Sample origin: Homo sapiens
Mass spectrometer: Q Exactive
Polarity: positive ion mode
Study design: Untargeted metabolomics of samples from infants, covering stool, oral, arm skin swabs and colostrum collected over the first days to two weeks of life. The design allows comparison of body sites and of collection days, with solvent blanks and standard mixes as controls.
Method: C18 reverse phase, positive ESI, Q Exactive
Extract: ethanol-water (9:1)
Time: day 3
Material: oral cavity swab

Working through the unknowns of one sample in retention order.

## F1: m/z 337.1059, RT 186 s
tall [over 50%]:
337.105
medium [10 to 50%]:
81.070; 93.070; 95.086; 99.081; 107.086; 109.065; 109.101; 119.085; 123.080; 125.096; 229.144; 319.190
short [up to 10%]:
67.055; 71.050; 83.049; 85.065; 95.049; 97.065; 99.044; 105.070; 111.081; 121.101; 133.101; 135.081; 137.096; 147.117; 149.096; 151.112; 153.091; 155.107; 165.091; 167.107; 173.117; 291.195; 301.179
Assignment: Ion formula probably C15H22KO6+. This scan alone may not settle the call. Estimated probability 0.76.
Peak assignments: m/z 67.055 C5H7+ | m/z 71.050 C4H7O+ | m/z 81.070 C6H9+ | m/z 83.049 C5H7O+ | m/z 85.065 C5H9O+ | m/z 93.070 C7H9+ | m/z 95.049 C6H7O+ | m/z 95.086 C7H11+ | m/z 97.065 C6H9O+ | m/z 99.044 C5H7O2+ | m/z 99.081 C6H11O+ | m/z 105.070 C8H9+ | m/z 107.086 C8H11+ | m/z 109.065 C7H9O+ | m/z 109.101 C8H13+ | m/z 111.081 C7H11O+ | m/z 119.085 C9H11+ | m/z 121.101 C9H13+ | m/z 123.080 C8H11O+ | m/z 125.096 C8H13O+ | m/z 133.101 C10H13+ | m/z 135.081 C9H11O+ | m/z 137.096 C9H13O+ | m/z 147.117 C11H15+ (loss of C4H7KO6) | m/z 149.096 C10H13O+ (loss of C5H9KO5) | m/z 151.112 C10H15O+ (loss of C5H7KO5) | m/z 153.091 C9H13O2+ (loss of C6H9KO4) | m/z 155.107 C9H15O2+ (loss of C6H7KO4) | m/z 165.091 C10H13O2+ (loss of C5H9KO4) | m/z 167.107 C10H15O2+ (loss of C5H7KO4) | m/z 173.117 C9H17O3+ (loss of C6H5KO3) | m/z 229.144 C12H21O4+ (loss of C3HKO2) | m/z 337.105 C15H22KO6+ (precursor)

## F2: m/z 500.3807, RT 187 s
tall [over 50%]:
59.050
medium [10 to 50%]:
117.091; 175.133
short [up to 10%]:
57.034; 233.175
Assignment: [M+NH4]+ of C24H50O9; best candidate, uncertain: PPG (8), CC(O)COC(C)COC(C)COC(C)COC(C)COC(C)COC(C)COC(C)CO. Estimated probability 0.58.
Peak assignments: m/z 57.034 C3H5O+ | m/z 59.050 C3H7O+ | m/z 117.091 C6H13O2+ | m/z 175.133 C9H19O3+ | m/z 233.175 C12H25O4+
Possible structures for C24H50O9 [M+NH4]+ (probability): 58% PPG (8), CC(O)COC(C)COC(C)COC(C)COC(C)COC(C)COC(C)COC(C)CO | 8% CC(O)COC(C)COC(C)COC(C)COCC(C)OCC(C)OCC(C)OCC(C)O | 34% none of these

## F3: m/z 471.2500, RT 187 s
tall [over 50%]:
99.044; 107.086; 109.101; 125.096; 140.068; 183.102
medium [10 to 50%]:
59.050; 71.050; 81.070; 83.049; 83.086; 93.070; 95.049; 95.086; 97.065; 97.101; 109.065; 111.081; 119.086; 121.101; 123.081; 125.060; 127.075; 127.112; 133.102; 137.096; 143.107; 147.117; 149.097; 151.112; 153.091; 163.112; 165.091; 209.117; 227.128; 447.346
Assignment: Low-mass fragments fit 163.112 C11H15O+, 151.112 C10H15O+, 149.097 C10H13O+, 147.117 C11H15+, 143.107 C8H15O2+, 137.096 C9H13O+, 133.102 C10H13+, 127.112 C8H15O+, 127.075 C7H11O2+, 125.096 C8H13O+, 125.060 C7H9O2+, 123.081 C8H11O+, 121.101 C9H13+, 119.086 C9H11+, 111.081 C7H11O+, 109.101 C8H13+, 109.065 C7H9O+, 107.086 C8H11+, 99.044 C5H7O2+, 97.101 C7H13+, 97.065 C6H9O+, 95.086 C7H11+, 95.049 C6H7O+, 93.070 C7H9+, 83.086 C6H11+, 83.049 C5H7O+, 81.070 C6H9+, 71.050 C4H7O+, 59.050 C3H7O+. No confident formula. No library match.

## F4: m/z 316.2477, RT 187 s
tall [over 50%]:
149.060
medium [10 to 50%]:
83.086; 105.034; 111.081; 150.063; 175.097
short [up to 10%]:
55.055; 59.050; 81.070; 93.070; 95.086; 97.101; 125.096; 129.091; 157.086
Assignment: Ion formula C17H34NO4+; adduct and structure open. This scan alone may not settle the call. Estimated probability 0.92.
Peak assignments: m/z 55.055 C4H7+ | m/z 59.050 C3H7O+ | m/z 81.070 C6H9+ | m/z 83.086 C6H11+ | m/z 93.070 C7H9+ | m/z 95.086 C7H11+ | m/z 97.101 C7H13+ | m/z 105.034 C7H5O+ | m/z 111.081 C7H11O+ | m/z 125.096 C8H13O+ (loss of C9H21NO3) | m/z 129.091 C7H13O2+ (loss of C10H21NO2) | m/z 149.060 C9H9O2+ (loss of C8H25NO2) | m/z 157.086 C8H13O3+ (loss of C9H21NO) | m/z 175.097 C8H15O4+ (loss of C9H19N)

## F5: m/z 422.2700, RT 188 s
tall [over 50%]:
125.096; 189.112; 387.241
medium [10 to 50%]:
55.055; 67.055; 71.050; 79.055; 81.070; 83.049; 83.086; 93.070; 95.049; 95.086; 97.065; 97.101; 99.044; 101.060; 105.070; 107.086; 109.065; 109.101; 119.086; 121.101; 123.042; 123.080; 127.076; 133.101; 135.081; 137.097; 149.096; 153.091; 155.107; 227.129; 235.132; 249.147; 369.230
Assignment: Low-mass fragments fit 155.107 C9H15O2+, 149.096 C10H13O+, 137.097 C9H13O+, 135.081 C9H11O+, 133.101 C10H13+, 127.076 C7H11O2+, 125.096 C8H13O+, 123.080 C8H11O+, 121.101 C9H13+, 119.086 C9H11+, 109.101 C8H13+, 109.065 C7H9O+, 107.086 C8H11+, 105.070 C8H9+, 101.060 C5H9O2+, 99.044 C5H7O2+, 97.101 C7H13+, 97.065 C6H9O+, 95.086 C7H11+, 95.049 C6H7O+, 93.070 C7H9+, 83.086 C6H11+, 83.049 C5H7O+, 81.070 C6H9+, 79.055 C6H7+, 71.050 C4H7O+, 67.055 C5H7+, 55.055 C4H7+. No confident formula. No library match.

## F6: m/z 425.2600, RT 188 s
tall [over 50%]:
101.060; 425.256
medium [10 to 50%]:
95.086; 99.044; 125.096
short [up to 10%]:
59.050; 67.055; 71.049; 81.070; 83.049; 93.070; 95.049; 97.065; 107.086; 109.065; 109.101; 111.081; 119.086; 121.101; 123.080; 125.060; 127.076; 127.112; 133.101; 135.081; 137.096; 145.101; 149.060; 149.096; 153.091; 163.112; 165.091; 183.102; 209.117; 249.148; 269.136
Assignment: Low-mass fragments fit 149.096 C10H13O+, 145.101 C11H13+, 135.081 C9H11O+, 133.101 C10H13+, 127.112 C8H15O+, 127.076 C7H11O2+, 125.096 C8H13O+, 123.080 C8H11O+, 119.086 C9H11+, 111.081 C7H11O+, 109.101 C8H13+, 109.065 C7H9O+, 107.086 C8H11+, 101.060 C5H9O2+, 99.044 C5H7O2+, 97.065 C6H9O+, 95.086 C7H11+, 95.049 C6H7O+, 93.070 C7H9+, 83.049 C5H7O+, 81.070 C6H9+, 71.049 C4H7O+, 67.055 C5H7+, 59.050 C3H7O+. Candidate ion formulas, none certain: C27H38O2P+ (score 0.09, explains 95%). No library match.

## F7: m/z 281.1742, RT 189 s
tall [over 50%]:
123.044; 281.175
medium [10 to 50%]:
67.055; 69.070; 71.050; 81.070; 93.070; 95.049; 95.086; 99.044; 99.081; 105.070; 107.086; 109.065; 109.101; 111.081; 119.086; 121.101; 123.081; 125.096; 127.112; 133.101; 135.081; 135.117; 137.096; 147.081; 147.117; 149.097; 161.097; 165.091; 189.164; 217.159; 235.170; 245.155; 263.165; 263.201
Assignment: Ion formula C16H25O4+; adduct and structure open. This scan alone may not settle the call. Estimated probability 0.96.
Peak assignments: m/z 67.055 C5H7+ | m/z 69.070 C5H9+ | m/z 71.050 C4H7O+ | m/z 81.070 C6H9+ | m/z 93.070 C7H9+ (loss of C9H16O4) | m/z 95.049 C6H7O+ (loss of C10H18O3) | m/z 95.086 C7H11+ (loss of C9H14O4) | m/z 99.044 C5H7O2+ (loss of C11H18O2) | m/z 99.081 C6H11O+ (loss of C10H14O3) | m/z 105.070 C8H9+ (loss of C8H16O4) | m/z 107.086 C8H11+ (loss of C8H14O4) | m/z 109.065 C7H9O+ (loss of C9H16O3) | m/z 109.101 C8H13+ (loss of C8H12O4) | m/z 111.081 C7H11O+ (loss of C9H14O3) | m/z 119.086 C9H11+ (loss of C7H14O4) | m/z 121.101 C9H13+ (loss of C7H12O4) | m/z 123.044 C7H7O2+ (loss of C9H18O2) | m/z 123.081 C8H11O+ (loss of C8H14O3) | m/z 125.096 C8H13O+ (loss of C8H12O3) | m/z 127.112 C8H15O+ (loss of C8H10O3) | m/z 133.101 C10H13+ (loss of C6H12O4) | m/z 135.081 C9H11O+ (loss of C7H14O3) | m/z 135.117 C10H15+ (loss of C6H10O4) | m/z 137.096 C9H13O+ (loss of C7H12O3) | m/z 147.081 C10H11O+ (loss of C6H14O3) | m/z 147.117 C11H15+ (loss of C5H10O4) | m/z 149.097 C10H13O+ (loss of C6H12O3) | m/z 161.097 C11H13O+ (loss of C5H12O3) | m/z 165.091 C10H13O2+ (loss of C6H12O2) | m/z 189.164 C14H21+ (loss of C2H4O4) | m/z 217.159 C15H21O+ (loss of CH2O2 + H2O) | m/z 235.170 C15H23O2+ (loss of CH2O2) | m/z 263.165 C16H23O3+ (loss of H2O) | m/z 281.175 C16H25O4+ (precursor)

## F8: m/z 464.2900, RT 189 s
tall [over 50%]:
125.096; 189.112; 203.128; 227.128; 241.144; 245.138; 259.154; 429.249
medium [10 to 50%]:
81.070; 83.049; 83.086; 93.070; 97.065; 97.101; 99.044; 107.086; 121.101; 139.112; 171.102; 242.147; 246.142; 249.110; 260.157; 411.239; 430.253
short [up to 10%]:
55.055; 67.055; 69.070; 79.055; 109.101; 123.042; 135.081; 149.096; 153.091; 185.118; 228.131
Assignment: Low-mass fragments fit 171.102 C9H15O3+, 149.096 C10H13O+, 139.112 C9H15O+, 135.081 C9H11O+, 125.096 C8H13O+, 121.101 C9H13+, 109.101 C8H13+, 107.086 C8H11+, 99.044 C5H7O2+, 97.101 C7H13+, 97.065 C6H9O+, 93.070 C7H9+, 83.086 C6H11+, 83.049 C5H7O+, 81.070 C6H9+, 79.055 C6H7+, 69.070 C5H9+, 67.055 C5H7+, 55.055 C4H7+. No confident formula. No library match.

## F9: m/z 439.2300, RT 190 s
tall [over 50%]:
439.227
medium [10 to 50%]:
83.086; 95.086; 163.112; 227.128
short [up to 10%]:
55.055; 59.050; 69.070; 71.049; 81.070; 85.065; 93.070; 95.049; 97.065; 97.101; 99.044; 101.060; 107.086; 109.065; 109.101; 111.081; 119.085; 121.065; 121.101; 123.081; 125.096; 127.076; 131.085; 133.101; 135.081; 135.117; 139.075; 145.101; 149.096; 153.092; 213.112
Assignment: Low-mass fragments fit 163.112 C11H15O+, 153.092 C9H13O2+, 149.096 C10H13O+, 145.101 C11H13+, 135.117 C10H15+, 135.081 C9H11O+, 133.101 C10H13+, 131.085 C10H11+, 127.076 C7H11O2+, 125.096 C8H13O+, 123.081 C8H11O+, 121.101 C9H13+, 119.085 C9H11+, 111.081 C7H11O+, 109.101 C8H13+, 109.065 C7H9O+, 107.086 C8H11+, 101.060 C5H9O2+, 99.044 C5H7O2+, 97.101 C7H13+, 97.065 C6H9O+, 95.086 C7H11+, 95.049 C6H7O+, 93.070 C7H9+, 85.065 C5H9O+, 83.086 C6H11+, 81.070 C6H9+, 71.049 C4H7O+, 69.070 C5H9+, 59.050 C3H7O+, 55.055 C4H7+. Candidate ion formulas, none certain: C21H36NaO8+ (score 0.24, explains 100%). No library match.

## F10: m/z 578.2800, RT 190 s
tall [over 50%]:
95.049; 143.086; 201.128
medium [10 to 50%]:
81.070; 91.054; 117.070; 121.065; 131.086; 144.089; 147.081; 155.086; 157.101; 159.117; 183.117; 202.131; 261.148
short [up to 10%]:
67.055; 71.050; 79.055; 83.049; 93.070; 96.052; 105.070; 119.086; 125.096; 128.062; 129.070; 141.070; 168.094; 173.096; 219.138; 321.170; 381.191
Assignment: Likely formula C26H40O13 ([M+NH4]+, ion C26H44NO13+). Estimated probability 0.88.
Peak assignments: m/z 67.055 C5H7+ | m/z 71.050 C4H7O+ | m/z 79.055 C6H7+ | m/z 81.070 C6H9+ | m/z 83.049 C5H7O+ | m/z 91.054 C7H7+ | m/z 93.070 C7H9+ | m/z 95.049 C6H7O+ | m/z 105.070 C8H9+ | m/z 117.070 C9H9+ | m/z 119.086 C9H11+ | m/z 121.065 C8H9O+ | m/z 125.096 C8H13O+ | m/z 129.070 C10H9+ | m/z 131.086 C10H11+ | m/z 141.070 C11H9+ | m/z 143.086 C11H11+ | m/z 147.081 C10H11O+ | m/z 155.086 C12H11+ | m/z 157.101 C12H13+ | m/z 159.117 C12H15+ | m/z 173.096 C12H13O+ | m/z 183.117 C14H15+ | m/z 201.128 C14H17O+ | m/z 219.138 C14H19O2+ | m/z 261.148 C16H21O3+ | m/z 321.170 C18H25O5+ | m/z 381.191 C20H29O7+ (loss of C6H15NO6)

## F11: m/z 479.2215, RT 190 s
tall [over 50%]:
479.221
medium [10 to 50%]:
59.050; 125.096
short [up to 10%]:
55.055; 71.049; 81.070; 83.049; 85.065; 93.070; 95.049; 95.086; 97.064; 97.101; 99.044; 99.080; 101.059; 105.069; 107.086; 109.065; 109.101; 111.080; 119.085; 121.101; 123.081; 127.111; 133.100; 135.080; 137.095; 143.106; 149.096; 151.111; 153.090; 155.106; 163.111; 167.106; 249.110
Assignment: Candidate ion formulas, none certain: C32H31O4+ (score 0.68, explains 96%). Under C32H31O4+: fragment formulas: 167.106 C10H15O2+, 163.111 C11H15O+, 155.106 C9H15O2+, 153.090 C9H13O2+, 151.111 C10H15O+, 149.096 C10H13O+, 143.106 C8H15O2+, 137.095 C9H13O+, 135.080 C9H11O+, 133.100 C10H13+, 127.111 C8H15O+, 125.096 C8H13O+, 123.081 C8H11O+, 121.101 C9H13+, 119.085 C9H11+, 111.080 C7H11O+, 109.101 C8H13+, 109.065 C7H9O+, 107.086 C8H11+, 105.069 C8H9+, 101.059 C5H9O2+, 99.080 C6H11O+, 99.044 C5H7O2+, 97.101 C7H13+, 97.064 C6H9O+, 95.086 C7H11+, 95.049 C6H7O+, 93.070 C7H9+, 85.065 C5H9O+, 83.049 C5H7O+, 81.070 C6H9+, 71.049 C4H7O+, 59.050 C3H7O+, 55.055 C4H7+. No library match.

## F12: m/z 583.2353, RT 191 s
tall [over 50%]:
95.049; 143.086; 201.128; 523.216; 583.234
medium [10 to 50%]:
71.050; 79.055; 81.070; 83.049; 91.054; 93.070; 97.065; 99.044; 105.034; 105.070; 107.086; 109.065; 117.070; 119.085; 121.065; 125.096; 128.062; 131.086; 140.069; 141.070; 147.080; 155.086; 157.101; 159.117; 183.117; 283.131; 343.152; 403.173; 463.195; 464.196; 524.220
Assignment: Ion formula probably C26H40NaO13+. Estimated probability 0.74.
Peak assignments: m/z 71.050 C4H7O+ | m/z 79.055 C6H7+ | m/z 81.070 C6H9+ | m/z 83.049 C5H7O+ | m/z 91.054 C7H7+ | m/z 93.070 C7H9+ | m/z 95.049 C6H7O+ | m/z 97.065 C6H9O+ | m/z 99.044 C5H7O2+ | m/z 105.034 C7H5O+ | m/z 105.070 C8H9+ | m/z 107.086 C8H11+ | m/z 109.065 C7H9O+ | m/z 117.070 C9H9+ | m/z 119.085 C9H11+ | m/z 121.065 C8H9O+ | m/z 125.096 C8H13O+ | m/z 128.062 C10H8+• | m/z 131.086 C10H11+ | m/z 141.070 C11H9+ | m/z 143.086 C11H11+ | m/z 147.080 C10H11O+ | m/z 155.086 C12H11+ | m/z 157.101 C12H13+ | m/z 159.117 C12H15+ | m/z 183.117 C14H15+ | m/z 201.128 C14H17O+ | m/z 283.131 C16H20NaO3+ | m/z 343.152 C18H24NaO5+ | m/z 403.173 C20H28NaO7+ (loss of C6H12O6) | m/z 523.216 C24H36NaO11+ (loss of C2H4O2) | m/z 583.234 C26H40NaO13+ (precursor)

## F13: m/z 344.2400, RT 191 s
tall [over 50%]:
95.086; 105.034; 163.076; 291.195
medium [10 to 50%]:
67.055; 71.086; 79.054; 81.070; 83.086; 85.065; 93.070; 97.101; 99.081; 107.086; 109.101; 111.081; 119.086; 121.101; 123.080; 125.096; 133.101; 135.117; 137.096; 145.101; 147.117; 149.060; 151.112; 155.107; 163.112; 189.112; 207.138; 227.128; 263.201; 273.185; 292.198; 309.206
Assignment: Low-mass fragments fit 147.117 C11H15+, 145.101 C11H13+, 137.096 C9H13O+, 135.117 C10H15+, 133.101 C10H13+, 125.096 C8H13O+, 123.080 C8H11O+, 121.101 C9H13+, 119.086 C9H11+, 111.081 C7H11O+, 109.101 C8H13+, 107.086 C8H11+, 99.081 C6H11O+, 97.101 C7H13+, 95.086 C7H11+, 93.070 C7H9+, 85.065 C5H9O+, 83.086 C6H11+, 81.070 C6H9+, 79.054 C6H7+, 71.086 C5H11+, 67.055 C5H7+. No confident formula. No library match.

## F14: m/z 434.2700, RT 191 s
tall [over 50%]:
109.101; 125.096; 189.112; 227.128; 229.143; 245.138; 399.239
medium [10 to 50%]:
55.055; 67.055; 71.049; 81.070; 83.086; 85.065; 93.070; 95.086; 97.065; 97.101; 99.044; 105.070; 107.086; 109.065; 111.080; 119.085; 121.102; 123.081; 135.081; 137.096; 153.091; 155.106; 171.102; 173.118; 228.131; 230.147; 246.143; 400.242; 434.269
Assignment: Low-mass fragments fit 173.118 C9H17O3+, 171.102 C9H15O3+, 137.096 C9H13O+, 135.081 C9H11O+, 125.096 C8H13O+, 123.081 C8H11O+, 121.102 C9H13+, 119.085 C9H11+, 111.080 C7H11O+, 109.101 C8H13+, 109.065 C7H9O+, 107.086 C8H11+, 105.070 C8H9+, 99.044 C5H7O2+, 97.101 C7H13+, 97.065 C6H9O+, 95.086 C7H11+, 93.070 C7H9+, 85.065 C5H9O+, 83.086 C6H11+, 81.070 C6H9+, 71.049 C4H7O+, 67.055 C5H7+, 55.055 C4H7+. No confident formula. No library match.

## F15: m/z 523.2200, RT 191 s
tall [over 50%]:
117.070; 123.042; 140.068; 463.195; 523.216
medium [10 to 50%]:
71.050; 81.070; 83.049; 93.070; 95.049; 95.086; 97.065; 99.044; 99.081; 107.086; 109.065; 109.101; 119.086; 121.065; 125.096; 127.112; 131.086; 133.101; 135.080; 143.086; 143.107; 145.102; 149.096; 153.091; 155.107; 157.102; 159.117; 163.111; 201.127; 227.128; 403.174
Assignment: Low-mass fragments fit 159.117 C12H15+, 157.102 C12H13+, 155.107 C9H15O2+, 149.096 C10H13O+, 145.102 C11H13+, 143.107 C8H15O2+, 143.086 C11H11+, 135.080 C9H11O+, 133.101 C10H13+, 131.086 C10H11+, 127.112 C8H15O+, 125.096 C8H13O+, 119.086 C9H11+, 117.070 C9H9+, 109.101 C8H13+, 109.065 C7H9O+, 107.086 C8H11+, 99.081 C6H11O+, 97.065 C6H9O+, 95.086 C7H11+, 95.049 C6H7O+, 93.070 C7H9+, 83.049 C5H7O+, 81.070 C6H9+, 71.050 C4H7O+. No confident formula. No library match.

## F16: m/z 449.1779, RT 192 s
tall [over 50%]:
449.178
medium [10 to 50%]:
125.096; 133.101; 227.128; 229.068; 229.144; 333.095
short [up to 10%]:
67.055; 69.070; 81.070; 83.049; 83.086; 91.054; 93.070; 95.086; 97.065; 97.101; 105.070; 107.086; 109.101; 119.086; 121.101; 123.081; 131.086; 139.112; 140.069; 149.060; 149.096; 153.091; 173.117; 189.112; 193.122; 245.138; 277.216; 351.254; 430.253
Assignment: Likely formula C21H30O9 ([M+Na]+, ion C21H30NaO9+). This ion alone may not settle the call. Estimated probability 0.74.
Peak assignments: m/z 67.055 C5H7+ | m/z 69.070 C5H9+ | m/z 81.070 C6H9+ | m/z 83.049 C5H7O+ | m/z 83.086 C6H11+ | m/z 91.054 C7H7+ | m/z 93.070 C7H9+ | m/z 95.086 C7H11+ | m/z 97.065 C6H9O+ | m/z 97.101 C7H13+ | m/z 105.070 C8H9+ | m/z 107.086 C8H11+ | m/z 109.101 C8H13+ | m/z 119.086 C9H11+ | m/z 121.101 C9H13+ | m/z 123.081 C8H11O+ | m/z 125.096 C8H13O+ | m/z 131.086 C10H11+ | m/z 133.101 C10H13+ | m/z 139.112 C9H15O+ | m/z 149.060 C9H9O2+ | m/z 149.096 C10H13O+ | m/z 153.091 C9H13O2+ | m/z 173.117 C9H17O3+ | m/z 189.112 C9H17O4+ | m/z 193.122 C12H17O2+ | m/z 227.128 C12H19O4+ | m/z 229.068 C8H14NaO6+ | m/z 229.144 C12H21O4+ | m/z 245.138 C12H21O5+ | m/z 277.216 C18H29O2+ (loss of C3HNaO7) | m/z 333.095 C15H18NaO7+ (loss of C6H12O2) | m/z 449.178 C21H30NaO9+ (precursor)
